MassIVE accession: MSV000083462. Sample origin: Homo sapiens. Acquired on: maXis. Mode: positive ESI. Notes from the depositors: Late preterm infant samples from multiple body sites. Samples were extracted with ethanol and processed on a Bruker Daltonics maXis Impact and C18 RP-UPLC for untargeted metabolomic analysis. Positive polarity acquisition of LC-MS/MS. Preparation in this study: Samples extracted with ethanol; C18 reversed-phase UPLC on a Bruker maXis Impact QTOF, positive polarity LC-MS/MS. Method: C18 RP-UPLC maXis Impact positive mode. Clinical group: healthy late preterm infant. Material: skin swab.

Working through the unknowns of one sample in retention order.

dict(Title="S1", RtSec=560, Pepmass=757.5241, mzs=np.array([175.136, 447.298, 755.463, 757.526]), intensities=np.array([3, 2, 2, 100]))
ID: Ion formula probably C42H75N2NaO6P+. Another ion of the same compound would help confirm this.

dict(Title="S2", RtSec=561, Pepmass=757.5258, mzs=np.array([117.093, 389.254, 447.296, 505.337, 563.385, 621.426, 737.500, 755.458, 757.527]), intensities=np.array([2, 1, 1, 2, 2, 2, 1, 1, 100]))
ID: Ion formula probably C42H75N2NaO6P+. Another ion of the same compound would help confirm this.

dict(Title="S3", RtSec=565, Pepmass=429.3788, mzs=np.array([93.072, 95.084, 97.102, 133.102, 135.118, 137.138, 145.102, 149.100, 159.119, 175.117, 177.130, 197.132, 199.150, 201.168, 257.193, 393.356, 394.367, 411.365, 412.372, 429.378]), intensities=np.array([6, 8, 5, 5, 8, 5, 9, 6, 11, 12, 7, 5, 6, 8, 7, 14, 6, 17, 14, 100]), ion=["C7H9+", "C7H11+", "C7H13+", "C10H13+", "C10H15+", "", "C11H13+", "", "", "", "", "C15H17+", "C15H19+", "", "C18H25O+ (C11H24O lost)", "C29H45+ (2 H2O lost)", "", "C29H47O+ (H2O lost)", "", "precursor"])
ID: Likely formula C29H48O2 ([M+H]+, ion C29H49O2+). Likely class: Steroids and steroid derivatives. This scan alone may not settle the call.
Chance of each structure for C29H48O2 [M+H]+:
CCC(CCC(C)C1CCC2C3C(=O)C=C4CC(O)CCC4(C)C3CCC12C)C(C)C: 27%
CCC(CCC(C)C1CCC2C3C(C=O)=C4CC(O)CCC4(C)C3CCC12C)C(C)C: 8%
Stigmastane-3,6-dione, CCC(CCC(C)C1CCC2C3CC(=O)C4CC(=O)CCC4(C)C3CCC12C)C(C)C: 4%
CCC(CCC(C)C1CCC2C3C(=O)C(=O)C4CCCCC4(C)C3CCC12C)C(C)C: 3%
other: 58%

dict(Title="S4", RtSec=566, Pepmass=757.5269, mzs=np.array([117.090, 157.107, 175.134, 186.124, 233.176, 389.258, 447.300, 505.345, 563.383, 679.472, 680.463, 737.528, 755.478, 757.526]), intensities=np.array([1, 1, 1, 1, 1, 1, 2, 1, 2, 1, 1, 1, 1, 100]), ion=["C6H13O2+", "", "", "C11H17NNa+", "", "", "", "", "", "", "", "", "", "precursor"])
ID: Ion formula probably C42H75N2NaO6P+. Another ion of the same compound would help confirm this.

dict(Title="S5", RtSec=571, Pepmass=786.5469, mzs=np.array([117.091, 175.137, 337.111, 505.332, 621.421, 786.548]), intensities=np.array([2, 3, 2, 2, 3, 100]), ion=["C6H13O2+", "", "", "", "", "precursor"])
ID: A weak lead: PC O-36:6, C44H78NO7P, [M+Na]+. Another ion of the same compound would help confirm this.

dict(Title="S6", RtSec=573, Pepmass=786.5490, mzs=np.array([117.090, 157.107, 175.129, 186.126, 215.150, 233.178, 337.110, 389.255, 447.301, 505.338, 563.378, 622.423, 679.455, 737.517, 786.548]), intensities=np.array([1, 1, 1, 1, 2, 2, 2, 1, 3, 1, 1, 1, 1, 1, 100]), ion=["C6H13O2+", "", "", "", "", "", "", "", "", "", "", "", "", "", "precursor"])
ID: A weak lead: PC O-36:6, C44H78NO7P, [M+Na]+. Another ion of the same compound would help confirm this.

dict(Title="S7", RtSec=578, Pepmass=786.5469, mzs=np.array([99.080, 115.074, 186.127, 215.151, 273.192, 337.111, 338.113, 371.243, 389.254, 390.264, 447.296, 503.324, 505.343, 506.337, 563.384, 619.424, 621.420, 680.468, 784.543, 786.547]), intensities=np.array([1, 1, 1, 1, 1, 1, 1, 1, 1, 1, 1, 1, 1, 1, 2, 1, 1, 1, 1, 100]), ion=["C6H11O+", "C6H11O2+", "", "", "", "", "", "", "", "", "", "", "", "", "", "", "", "", "", "precursor"])
ID: A weak lead: PC O-36:6, C44H78NO7P, [M+Na]+. Another ion of the same compound would help confirm this.

dict(Title="S8", RtSec=579, Pepmass=786.5476, mzs=np.array([115.076, 117.092, 157.103, 175.136, 186.126, 337.109, 447.298, 503.337, 505.341, 563.373, 621.433, 679.474, 680.464, 737.511, 785.041, 786.547]), intensities=np.array([1, 1, 1, 1, 1, 1, 2, 1, 1, 1, 1, 1, 1, 2, 1, 100]), ion=["C6H11O2+", "C6H13O2+", "C12H13+", "", "", "", "C25H45NaO3P+", "", "", "", "", "", "", "", "", "precursor"])
ID: A weak lead: PC O-36:6, C44H78NO7P, [M+Na]+. Another ion of the same compound would help confirm this.

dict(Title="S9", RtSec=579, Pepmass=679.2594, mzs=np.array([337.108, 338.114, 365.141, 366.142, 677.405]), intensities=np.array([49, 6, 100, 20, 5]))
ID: Formula candidates: C33H43O15+ (score 0.26, explains 91%).

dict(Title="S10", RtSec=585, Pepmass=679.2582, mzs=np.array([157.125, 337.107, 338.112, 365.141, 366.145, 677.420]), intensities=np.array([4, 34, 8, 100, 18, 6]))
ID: Formula candidates: C33H43O15+ (score 0.32, explains 84%); C40H39O10+ (score 0.16, explains 84%).

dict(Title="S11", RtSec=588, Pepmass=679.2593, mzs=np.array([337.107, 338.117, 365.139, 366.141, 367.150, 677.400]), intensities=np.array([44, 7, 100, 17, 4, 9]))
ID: Formula candidates: C33H43O15+ (score 0.24, explains 90%).

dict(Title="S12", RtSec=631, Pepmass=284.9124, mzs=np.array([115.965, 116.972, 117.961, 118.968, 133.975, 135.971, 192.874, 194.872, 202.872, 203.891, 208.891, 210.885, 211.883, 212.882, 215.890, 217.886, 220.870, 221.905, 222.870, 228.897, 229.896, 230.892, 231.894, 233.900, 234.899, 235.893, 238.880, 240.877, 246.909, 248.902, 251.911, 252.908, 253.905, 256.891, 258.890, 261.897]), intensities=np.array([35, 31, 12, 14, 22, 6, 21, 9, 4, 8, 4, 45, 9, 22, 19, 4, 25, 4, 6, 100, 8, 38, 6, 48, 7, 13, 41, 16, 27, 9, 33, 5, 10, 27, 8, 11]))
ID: Likely inorganic or metal-containing ion.

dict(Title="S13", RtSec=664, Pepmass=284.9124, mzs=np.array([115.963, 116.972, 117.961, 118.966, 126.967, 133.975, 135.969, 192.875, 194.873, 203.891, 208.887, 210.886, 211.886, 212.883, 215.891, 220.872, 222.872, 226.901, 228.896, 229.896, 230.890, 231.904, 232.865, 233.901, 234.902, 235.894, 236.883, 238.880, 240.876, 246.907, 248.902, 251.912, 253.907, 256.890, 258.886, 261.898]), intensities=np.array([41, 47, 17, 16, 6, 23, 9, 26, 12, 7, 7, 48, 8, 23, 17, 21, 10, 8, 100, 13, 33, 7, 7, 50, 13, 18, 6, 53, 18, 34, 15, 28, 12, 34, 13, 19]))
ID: Likely inorganic or metal-containing ion.

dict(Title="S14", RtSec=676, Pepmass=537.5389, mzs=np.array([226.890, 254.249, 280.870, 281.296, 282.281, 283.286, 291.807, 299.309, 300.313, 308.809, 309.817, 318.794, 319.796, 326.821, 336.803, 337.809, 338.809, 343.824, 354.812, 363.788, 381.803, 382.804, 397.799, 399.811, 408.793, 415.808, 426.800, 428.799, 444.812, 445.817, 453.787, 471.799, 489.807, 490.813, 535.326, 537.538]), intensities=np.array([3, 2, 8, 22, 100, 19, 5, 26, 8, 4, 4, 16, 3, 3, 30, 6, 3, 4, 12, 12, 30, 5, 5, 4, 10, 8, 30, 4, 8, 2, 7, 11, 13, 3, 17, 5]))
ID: [M+H]+ of C34H68N2O2; a weak lead is N-[2-(hexadecanoylamino)ethyl]hexadecanamide, CCCCCCCCCCCCCCCC(=O)NCCNC(=O)CCCCCCCCCCCCCCC or something close to it. Much of the strong signal is not assigned to this ion.

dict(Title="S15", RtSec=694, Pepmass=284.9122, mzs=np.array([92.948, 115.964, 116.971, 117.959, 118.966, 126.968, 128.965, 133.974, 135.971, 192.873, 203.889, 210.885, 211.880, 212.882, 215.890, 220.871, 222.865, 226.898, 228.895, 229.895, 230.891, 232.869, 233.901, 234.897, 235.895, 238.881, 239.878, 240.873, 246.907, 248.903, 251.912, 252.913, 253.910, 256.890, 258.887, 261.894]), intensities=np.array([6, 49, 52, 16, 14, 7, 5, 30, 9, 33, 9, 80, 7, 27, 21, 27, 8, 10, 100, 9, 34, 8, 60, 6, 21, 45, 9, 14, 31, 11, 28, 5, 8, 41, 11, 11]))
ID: Likely inorganic or metal-containing ion.

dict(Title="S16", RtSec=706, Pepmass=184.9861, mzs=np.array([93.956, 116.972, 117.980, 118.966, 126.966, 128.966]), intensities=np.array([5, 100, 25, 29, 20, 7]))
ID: Likely inorganic or metal-containing ion.
